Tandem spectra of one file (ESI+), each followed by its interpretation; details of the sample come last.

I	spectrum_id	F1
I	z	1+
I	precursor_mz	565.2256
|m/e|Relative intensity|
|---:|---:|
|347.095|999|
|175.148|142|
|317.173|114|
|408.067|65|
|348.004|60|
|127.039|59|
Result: Tentative composition C26H38NaO12+. It comes off at 11.5 min.

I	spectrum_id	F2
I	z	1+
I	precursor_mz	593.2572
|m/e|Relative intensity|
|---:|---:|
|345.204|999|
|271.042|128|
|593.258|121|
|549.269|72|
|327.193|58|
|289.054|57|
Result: C28H42NaO12+; most likely C28H42O12 as [M+Na]+. No structure assigned. It comes off at 11.5 min.

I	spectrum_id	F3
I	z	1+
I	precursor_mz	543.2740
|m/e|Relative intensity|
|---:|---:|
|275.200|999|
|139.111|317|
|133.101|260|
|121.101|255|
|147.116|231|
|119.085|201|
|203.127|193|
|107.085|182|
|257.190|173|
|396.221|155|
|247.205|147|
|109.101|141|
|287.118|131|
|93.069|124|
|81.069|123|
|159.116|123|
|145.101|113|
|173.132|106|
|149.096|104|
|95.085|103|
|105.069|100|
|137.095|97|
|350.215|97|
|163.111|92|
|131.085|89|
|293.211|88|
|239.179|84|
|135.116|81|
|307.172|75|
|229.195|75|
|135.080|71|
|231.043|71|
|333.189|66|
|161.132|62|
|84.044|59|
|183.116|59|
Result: By mass alone: 173.132 C13H17+, 163.111 C11H15O+, 161.132 C12H17+, 159.116 C12H15+, 149.096 C10H13O+, 147.116 C11H15+, 145.101 C11H13+, 139.111 C9H15O+, 137.095 C9H13O+, 135.116 C10H15+, 135.080 C9H11O+, 133.101 C10H13+, 131.085 C10H11+, 121.101 C9H13+, 119.085 C9H11+, 109.101 C8H13+, 107.085 C8H11+, 105.069 C8H9+, 95.085 C7H11+, 93.069 C7H9+, 84.044 C4H6NO+, 81.069 C6H9+. It comes off at 11.5 min.

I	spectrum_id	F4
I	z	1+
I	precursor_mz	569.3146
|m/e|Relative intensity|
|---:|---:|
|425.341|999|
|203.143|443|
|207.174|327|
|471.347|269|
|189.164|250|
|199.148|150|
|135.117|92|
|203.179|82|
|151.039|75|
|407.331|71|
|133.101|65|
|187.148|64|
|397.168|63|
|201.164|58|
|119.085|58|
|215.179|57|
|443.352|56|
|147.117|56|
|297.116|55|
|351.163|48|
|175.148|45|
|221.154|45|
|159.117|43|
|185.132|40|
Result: C30H49O8S+; most likely C30H48O8S as [M+H]+. No structure assigned. It comes off at 11.6 min.

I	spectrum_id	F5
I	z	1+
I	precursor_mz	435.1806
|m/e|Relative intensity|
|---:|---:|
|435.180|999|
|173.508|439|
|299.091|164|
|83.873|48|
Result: The ion is C21H32NaO6S+. This ion alone may not settle the call. It comes off at 11.6 min.

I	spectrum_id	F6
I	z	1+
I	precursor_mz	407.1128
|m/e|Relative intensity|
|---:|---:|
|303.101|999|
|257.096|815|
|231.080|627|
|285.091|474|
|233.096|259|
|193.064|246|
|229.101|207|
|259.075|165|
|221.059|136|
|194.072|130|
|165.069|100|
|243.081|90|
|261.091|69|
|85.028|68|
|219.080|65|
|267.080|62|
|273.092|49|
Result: Losses from the precursor: C6H8O6 to 231.080. By mass alone: 85.028 C4H5O2+. It comes off at 11.6 min.

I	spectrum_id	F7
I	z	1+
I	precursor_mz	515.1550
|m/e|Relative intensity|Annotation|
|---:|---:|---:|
|177.055|999|C10H9O3+|
|145.028|125|C9H5O2+|
|127.039|45|C6H7O3+|
Result: Tentative composition C26H27O11+. Class: Cinnamic acids and derivatives. Estimated probability 0.90. It comes off at 11.6 min.
Structure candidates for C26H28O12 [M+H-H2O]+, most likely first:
- COc1cc(C=CC(=O)OC2C(O)C(O)C(O)C(OC(=O)C=Cc3ccc(O)c(OC)c3)C2O)ccc1O 9%
- COc1cc(C=CC(=O)OC2C(O)C(O)C(OC(=O)C=Cc3ccc(O)c(OC)c3)C(O)C2O)ccc1O 6%
- something else 85%

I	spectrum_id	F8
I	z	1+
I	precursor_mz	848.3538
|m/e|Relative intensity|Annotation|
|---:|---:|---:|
|271.205|999|C19H27O+|
|127.038|298|C6H7O3+|
|227.179|205|C17H23+|
|109.028|189|C6H5O2+|
|253.195|183|C19H25+|
|159.028|130|C6H7O5+|
|85.028|124|C4H5O2+|
|289.216|105|C19H29O2+|
|243.212|96||
|97.028|87|C5H5O2+|
|213.039|80|C9H9O6+|
|273.060|76|C11H13O8+|
|229.194|75|C17H25+|
|231.049|74|C9H11O7+|
|145.049|54|C6H9O4+|
|225.164|52|C17H21+|
|99.043|51|C5H7O2+|
|317.213|48||
|105.018|41|C3H5O4+|
Result: C38H58NO20+; most likely C38H54O20 as [M+NH4]+. No structure assigned. Estimated probability 0.78. It comes off at 11.6 min.

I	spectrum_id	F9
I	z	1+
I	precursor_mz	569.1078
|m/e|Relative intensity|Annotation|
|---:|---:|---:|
|405.097|999||
|433.092|867|C24H17O8+|
|523.102|627||
|137.023|551|C7H5O3+|
|536.073|373|C30H16O10+•|
|495.107|292|C29H19O8+ (C2H2O3 lost)|
|479.112|225|C29H19O7+ (C2H2O4 lost)|
|418.068|204||
|551.097|153|C31H19O10+ (H2O lost)|
|425.341|152||
|390.073|80||
|508.079|79||
|187.039|75|C11H7O3+|
|377.102|71||
|203.143|62||
|453.097|61||
|481.091|58|C28H17O8+ (C3H4O3 lost)|
|285.076|53|C16H13O5+|
|207.174|52||
|525.118|44||
|284.068|43||
|337.071|43||
|492.084|40||
Result: C31H21O11+; most likely C31H20O11 as [M+H]+. No structure assigned. Estimated probability 0.93. It comes off at 11.6 min.

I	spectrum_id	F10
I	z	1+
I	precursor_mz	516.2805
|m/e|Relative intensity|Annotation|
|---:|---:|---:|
|233.190|999|C16H25O+|
|191.143|550|C13H19O+|
|215.179|258|C16H23+|
|113.096|137|C7H13O+|
|189.163|87|C14H21+|
|177.127|64|C12H17O+|
|119.085|61|C9H11+|
|175.147|47|C13H19+|
|205.158|44|C14H21O+|
|173.132|42|C13H17+|
Result: Tentative composition C25H42NO10+. Estimated probability 0.57. It comes off at 11.7 min.

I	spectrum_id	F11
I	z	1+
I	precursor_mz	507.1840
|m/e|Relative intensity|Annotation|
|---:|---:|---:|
|289.053|999|C9H14NaO9+|
|175.148|223|C13H19+|
|245.063|110|C8H14NaO7+|
Result: Tentative composition C23H32NaO11+. Estimated probability 0.75. It comes off at 11.7 min.

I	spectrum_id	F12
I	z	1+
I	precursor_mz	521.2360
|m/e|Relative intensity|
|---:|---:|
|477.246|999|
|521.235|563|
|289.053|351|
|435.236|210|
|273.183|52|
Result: C25H38NaO10+; most likely C25H38O10 as [M+Na]+. No structure assigned. It comes off at 11.7 min.

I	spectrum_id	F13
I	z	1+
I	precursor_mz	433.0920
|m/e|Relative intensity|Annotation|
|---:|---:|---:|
|137.023|999|C7H5O3+|
|297.076|744|C17H13O5+|
|391.082|483||
|201.054|158|C12H9O3+|
|347.091|111|C21H15O5+ (C3H2O3 lost)|
|267.050|98|C12H11O7+|
|271.059|75|C15H11O5+|
|323.055|71||
|98.984|54||
|243.210|42||
Result: C24H17O8+; most likely C24H16O8 as [M+H]+. No structure assigned. Estimated probability 0.86. It comes off at 11.7 min.

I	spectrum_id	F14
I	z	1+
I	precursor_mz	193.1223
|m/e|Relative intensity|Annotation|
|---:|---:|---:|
|135.044|999|C8H7O2+ (C4H10 lost)|
|107.049|213|C7H7O+ (C5H10O lost)|
|151.921|56||
|102.138|52||
Result: C12H17O2+; most likely C12H16O2 as [M+H]+. No structure assigned. Estimated probability 0.89. It comes off at 11.8 min.
Structure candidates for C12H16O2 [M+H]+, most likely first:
- Benzyl isovalerate, CC(C)CC(=O)OCc1ccccc1 34%
- something else 66%

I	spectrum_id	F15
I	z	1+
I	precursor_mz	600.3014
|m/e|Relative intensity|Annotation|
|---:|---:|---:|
|287.200|999|C19H27O2+|
|299.200|320|C20H27O2+|
|281.190|205|C20H25O+|
|271.205|195|C19H27O+|
|257.190|172|C18H25O+|
|269.191|143||
|305.211|122||
|253.195|108|C19H25+|
|175.112|93|C12H15O+|
|317.211|87||
|127.039|73|C6H7O3+|
|225.163|70|C17H21+|
|203.143|70|C14H19O+|
|208.002|69||
|109.029|69|C6H5O2+|
|170.222|65||
|259.205|65|C18H27O+|
|157.102|63||
|149.097|59||
|116.107|54||
Result: C29H46NO12+; most likely C29H42O12 as [M+NH4]+. No structure assigned. Estimated probability 0.86. It comes off at 11.8 min.

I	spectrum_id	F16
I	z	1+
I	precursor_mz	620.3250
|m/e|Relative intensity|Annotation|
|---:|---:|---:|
|309.221|999|C22H29O+|
|122.026|389|C3H8NO2S+|
|463.284|126|C30H39O4+|
|109.064|119|C7H9O+|
|211.147|55|C16H19+|
|291.209|49|C22H27+|
|223.148|49|C17H19+|
|157.101|48|C12H13+|
|445.275|47|C27H41O3S+|
|441.244|45|C27H37O3S+|
|337.252|44|C24H33O+|
|255.174|44|C18H23O+|
|243.173|41|C17H23O+|
Result: Tentative composition C33H50NO8S+. Estimated probability 0.81. It comes off at 11.8 min.

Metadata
Organism: Sorghum bicolor
Mass spectrometer: Orbitrap Fusion
This injection: material: root; method: HSS T3 reversed-phase LC, positive ESI, Orbitrap Fusion; strain: accession PI29
Data set: Sorghum Root Metabolomics
Accession: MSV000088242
